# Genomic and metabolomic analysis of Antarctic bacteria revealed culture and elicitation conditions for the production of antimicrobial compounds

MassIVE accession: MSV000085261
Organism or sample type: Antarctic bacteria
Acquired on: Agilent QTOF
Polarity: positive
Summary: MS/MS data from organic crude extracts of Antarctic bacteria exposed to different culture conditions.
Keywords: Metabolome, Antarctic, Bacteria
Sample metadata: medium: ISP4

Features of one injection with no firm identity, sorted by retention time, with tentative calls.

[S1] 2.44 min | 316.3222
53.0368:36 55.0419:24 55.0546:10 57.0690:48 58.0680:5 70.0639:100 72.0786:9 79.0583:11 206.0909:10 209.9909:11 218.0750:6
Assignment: Tentative composition C19H42NO2+. Estimated probability 0.78.
Peak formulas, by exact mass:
  53.0368 C4H5+
  55.0546 C4H7+
  57.0690 C4H9+
  70.0639 C4H8N+

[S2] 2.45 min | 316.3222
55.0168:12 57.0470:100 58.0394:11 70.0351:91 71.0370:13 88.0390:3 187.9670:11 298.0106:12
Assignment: Composition C19H42NO2+; not identified further. A better scan would help confirm this. Some main peaks are unassigned, so the spectrum may be mixed.

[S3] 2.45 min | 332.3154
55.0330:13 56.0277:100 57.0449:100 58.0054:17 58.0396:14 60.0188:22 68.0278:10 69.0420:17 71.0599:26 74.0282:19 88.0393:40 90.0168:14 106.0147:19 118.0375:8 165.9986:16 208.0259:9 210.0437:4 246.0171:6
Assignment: Composition C19H42NO3+; not identified further. A better scan would help confirm this. Some main peaks are unassigned, so the spectrum may be mixed.

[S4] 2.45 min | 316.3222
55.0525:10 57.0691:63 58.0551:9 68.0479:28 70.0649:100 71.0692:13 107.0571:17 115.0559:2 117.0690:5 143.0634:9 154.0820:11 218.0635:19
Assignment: Tentatively 2-[2-hydroxyethyl(pentadecyl)amino]ethanol, CCCCCCCCCCCCCCCN(CCO)CCO or a related isomer (C19H41NO2, [M+H]+). Likely class: Organonitrogen compounds. Estimated probability 0.53.
Chance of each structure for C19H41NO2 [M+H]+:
  53% 2-[2-hydroxyethyl(pentadecyl)amino]ethanol, CCCCCCCCCCCCCCCN(CCO)CCO
  47% something else
Peak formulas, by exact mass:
  55.0525 C4H7+
  57.0691 C4H9+
  68.0479 C4H6N+
  70.0649 C4H8N+

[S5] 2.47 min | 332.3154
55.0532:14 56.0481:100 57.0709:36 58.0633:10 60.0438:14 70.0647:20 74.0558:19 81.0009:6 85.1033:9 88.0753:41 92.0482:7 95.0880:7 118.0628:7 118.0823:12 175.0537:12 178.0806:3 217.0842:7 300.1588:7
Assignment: Tentative composition C19H42NO3+. Estimated probability 0.54.
Peak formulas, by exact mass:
  55.0532 C4H7+
  56.0481 C3H6N+
  57.0709 C4H9+
  58.0633 C3H8N+
  60.0438 C2H6NO+
  70.0647 C4H8N+
  88.0753 C4H10NO+

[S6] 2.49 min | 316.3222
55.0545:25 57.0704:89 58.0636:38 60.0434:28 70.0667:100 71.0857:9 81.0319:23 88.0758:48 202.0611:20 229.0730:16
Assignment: Composition C19H42NO2+; not identified further. Estimated probability 1.00.
Peak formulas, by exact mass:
  55.0545 C4H7+
  57.0704 C4H9+
  71.0857 C5H11+

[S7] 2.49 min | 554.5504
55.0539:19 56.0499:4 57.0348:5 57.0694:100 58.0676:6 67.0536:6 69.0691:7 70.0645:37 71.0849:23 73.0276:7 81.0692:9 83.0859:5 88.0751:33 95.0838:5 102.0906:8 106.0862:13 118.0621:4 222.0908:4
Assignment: Tentative composition C35H72NO3+. Estimated probability 0.88.
Peak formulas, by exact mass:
  55.0539 C4H7+
  57.0348 C3H5O+
  57.0694 C4H9+
  67.0536 C5H7+
  69.0691 C5H9+
  71.0849 C5H11+
  73.0276 C3H5O2+
  81.0692 C6H9+
  83.0859 C6H11+
  95.0838 C7H11+

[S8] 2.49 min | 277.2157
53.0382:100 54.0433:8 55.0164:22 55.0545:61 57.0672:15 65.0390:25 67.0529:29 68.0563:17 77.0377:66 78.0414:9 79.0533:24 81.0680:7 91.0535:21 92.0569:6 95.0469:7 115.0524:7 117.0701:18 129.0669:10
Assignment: Ion C18H29O2+, likely [M+H]+ of C18H28O2; structure open. Likely class: Fatty Acyls. Estimated probability 0.88.
Peak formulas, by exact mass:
  53.0382 C4H5+
  55.0164 C3H3O+
  55.0545 C4H7+
  65.0390 C5H5+
  67.0529 C5H7+
  77.0377 C6H5+
  79.0533 C6H7+
  81.0680 C6H9+
  91.0535 C7H7+
  115.0524 C9H7+
  117.0701 C9H9+

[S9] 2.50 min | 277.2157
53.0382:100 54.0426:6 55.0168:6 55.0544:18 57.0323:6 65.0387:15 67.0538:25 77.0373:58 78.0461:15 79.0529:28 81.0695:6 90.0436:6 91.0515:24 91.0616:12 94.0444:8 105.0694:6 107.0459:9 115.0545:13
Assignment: Ion C18H29O2+, likely [M+H]+ of C18H28O2; structure open. Estimated probability 0.81.
Peak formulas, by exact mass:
  53.0382 C4H5+
  55.0168 C3H3O+
  55.0544 C4H7+
  57.0323 C3H5O+
  65.0387 C5H5+
  67.0538 C5H7+
  77.0373 C6H5+
  79.0529 C6H7+
  81.0695 C6H9+
  105.0694 C8H9+
  115.0545 C9H7+

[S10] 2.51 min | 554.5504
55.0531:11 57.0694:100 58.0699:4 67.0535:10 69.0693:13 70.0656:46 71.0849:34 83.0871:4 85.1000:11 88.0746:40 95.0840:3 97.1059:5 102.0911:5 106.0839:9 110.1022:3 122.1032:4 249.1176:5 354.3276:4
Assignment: Tentative composition C35H72NO3+. Estimated probability 0.88.
Peak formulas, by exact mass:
  55.0531 C4H7+
  57.0694 C4H9+
  67.0535 C5H7+
  69.0693 C5H9+
  71.0849 C5H11+
  85.1000 C6H13+

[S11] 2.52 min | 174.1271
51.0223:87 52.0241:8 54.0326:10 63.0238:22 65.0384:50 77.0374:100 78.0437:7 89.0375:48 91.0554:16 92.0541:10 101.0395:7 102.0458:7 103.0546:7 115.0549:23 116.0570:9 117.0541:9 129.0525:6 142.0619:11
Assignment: Tentatively 2,2,4-Trimethyl-1,2-dihydroquinoline, CC1=CC(C)(C)Nc2ccccc21 (C12H15N, [M+H]+). Estimated probability 0.56.
Chance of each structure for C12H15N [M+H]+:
  56% 2,2,4-Trimethyl-1,2-dihydroquinoline, CC1=CC(C)(C)Nc2ccccc21
  44% something else
Peak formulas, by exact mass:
  51.0223 C4H3+
  54.0326 C3H4N+
  63.0238 C5H3+
  65.0384 C5H5+
  77.0374 C6H5+ loss of C6H11N
  89.0375 C7H5+ loss of C5H11N
  91.0554 C7H7+ loss of C5H9N
  101.0395 C8H5+ loss of C4H11N
  103.0546 C8H7+ loss of C4H9N
  115.0549 C9H7+ loss of C3H9N

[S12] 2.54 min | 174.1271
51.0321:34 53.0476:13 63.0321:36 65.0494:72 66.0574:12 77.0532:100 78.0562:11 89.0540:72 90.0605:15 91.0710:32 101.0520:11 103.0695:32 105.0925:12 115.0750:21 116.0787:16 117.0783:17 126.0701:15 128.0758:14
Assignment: Composition C12H16N+; not identified further. A better scan would help confirm this. Some main peaks are unassigned, so the spectrum may be mixed.

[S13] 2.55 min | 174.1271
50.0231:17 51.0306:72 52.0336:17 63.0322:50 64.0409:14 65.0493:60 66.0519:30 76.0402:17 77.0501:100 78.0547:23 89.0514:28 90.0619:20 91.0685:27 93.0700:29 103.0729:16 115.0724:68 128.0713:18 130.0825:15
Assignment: Composition C12H16N+; not identified further. A better scan would help confirm this. Some main peaks are unassigned, so the spectrum may be mixed.

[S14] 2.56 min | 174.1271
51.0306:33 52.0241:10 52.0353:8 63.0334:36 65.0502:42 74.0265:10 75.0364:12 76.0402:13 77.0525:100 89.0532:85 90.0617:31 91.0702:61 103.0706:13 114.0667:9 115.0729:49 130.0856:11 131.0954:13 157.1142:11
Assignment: Composition C12H16N+; not identified further. A better scan would help confirm this. Some main peaks are unassigned, so the spectrum may be mixed.

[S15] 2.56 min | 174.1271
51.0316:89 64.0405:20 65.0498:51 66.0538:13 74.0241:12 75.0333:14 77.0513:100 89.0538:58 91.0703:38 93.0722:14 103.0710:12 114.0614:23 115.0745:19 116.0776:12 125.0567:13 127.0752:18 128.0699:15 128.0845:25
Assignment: Composition C12H16N+; not identified further. A better scan would help confirm this. Some main peaks are unassigned, so the spectrum may be mixed.

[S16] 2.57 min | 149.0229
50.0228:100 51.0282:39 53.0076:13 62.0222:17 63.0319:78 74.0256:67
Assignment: Tentative composition C8H5O3+. Some main peaks are unassigned, so the spectrum may be mixed.

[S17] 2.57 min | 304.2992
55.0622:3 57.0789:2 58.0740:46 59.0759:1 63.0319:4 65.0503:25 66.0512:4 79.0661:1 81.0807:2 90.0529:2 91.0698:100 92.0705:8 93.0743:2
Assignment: Composition C21H38N+; not identified further. Some main peaks are unassigned, so the spectrum may be mixed.

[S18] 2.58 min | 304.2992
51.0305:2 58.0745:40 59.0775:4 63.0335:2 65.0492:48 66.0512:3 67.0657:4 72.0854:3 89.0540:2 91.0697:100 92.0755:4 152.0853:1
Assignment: Composition C21H38N+; not identified further. Some main peaks are unassigned, so the spectrum may be mixed.

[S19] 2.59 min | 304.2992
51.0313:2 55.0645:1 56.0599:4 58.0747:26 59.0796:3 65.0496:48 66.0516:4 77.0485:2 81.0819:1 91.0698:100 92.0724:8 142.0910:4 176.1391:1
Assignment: Composition C21H38N+; not identified further. Some main peaks are unassigned, so the spectrum may be mixed.

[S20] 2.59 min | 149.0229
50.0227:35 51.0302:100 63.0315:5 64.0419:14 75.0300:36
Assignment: Tentative composition C8H5O3+. A better scan would help confirm this. Some main peaks are unassigned, so the spectrum may be mixed.

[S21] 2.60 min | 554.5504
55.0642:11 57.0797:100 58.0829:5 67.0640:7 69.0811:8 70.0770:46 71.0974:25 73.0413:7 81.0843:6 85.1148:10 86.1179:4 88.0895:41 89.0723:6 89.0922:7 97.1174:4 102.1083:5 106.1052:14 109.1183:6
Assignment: Tentative composition C35H72NO3+. A better scan would help confirm this. Some main peaks are unassigned, so the spectrum may be mixed.

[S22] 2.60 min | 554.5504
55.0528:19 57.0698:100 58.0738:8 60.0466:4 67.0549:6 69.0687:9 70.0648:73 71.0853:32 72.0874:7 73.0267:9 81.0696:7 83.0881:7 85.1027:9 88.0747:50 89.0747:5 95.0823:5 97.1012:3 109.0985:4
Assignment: Tentative composition C35H72NO3+. Estimated probability 0.88.
Peak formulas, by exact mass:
  55.0528 C4H7+
  57.0698 C4H9+
  67.0549 C5H7+
  69.0687 C5H9+
  71.0853 C5H11+
  73.0267 C3H5O2+
  81.0696 C6H9+

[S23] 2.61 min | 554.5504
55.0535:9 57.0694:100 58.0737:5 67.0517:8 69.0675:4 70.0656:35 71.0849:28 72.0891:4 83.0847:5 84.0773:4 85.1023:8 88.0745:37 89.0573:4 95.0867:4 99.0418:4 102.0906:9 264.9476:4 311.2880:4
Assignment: Tentative composition C35H72NO3+. Estimated probability 0.88.
Peak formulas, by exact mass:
  55.0535 C4H7+
  57.0694 C4H9+
  71.0849 C5H11+
  83.0847 C6H11+
  85.1023 C6H13+

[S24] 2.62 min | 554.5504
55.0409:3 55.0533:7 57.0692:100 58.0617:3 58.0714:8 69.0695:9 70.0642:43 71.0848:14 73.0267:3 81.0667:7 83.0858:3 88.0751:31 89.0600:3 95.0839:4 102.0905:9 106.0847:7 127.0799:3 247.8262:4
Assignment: Tentative composition C35H72NO3+. Estimated probability 0.88.
Peak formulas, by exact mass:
  55.0533 C4H7+
  57.0692 C4H9+
  69.0695 C5H9+
  71.0848 C5H11+
  95.0839 C7H11+

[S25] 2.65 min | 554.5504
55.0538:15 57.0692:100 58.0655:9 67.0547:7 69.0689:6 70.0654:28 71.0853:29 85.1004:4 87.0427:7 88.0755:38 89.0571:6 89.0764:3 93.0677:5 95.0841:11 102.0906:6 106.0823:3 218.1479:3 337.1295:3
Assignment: Tentative composition C35H72NO3+. Estimated probability 0.88.
Peak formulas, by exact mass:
  55.0538 C4H7+
  57.0692 C4H9+
  67.0547 C5H7+
  69.0689 C5H9+
  71.0853 C5H11+
  85.1004 C6H13+
  87.0427 C4H7O2+
  95.0841 C7H11+
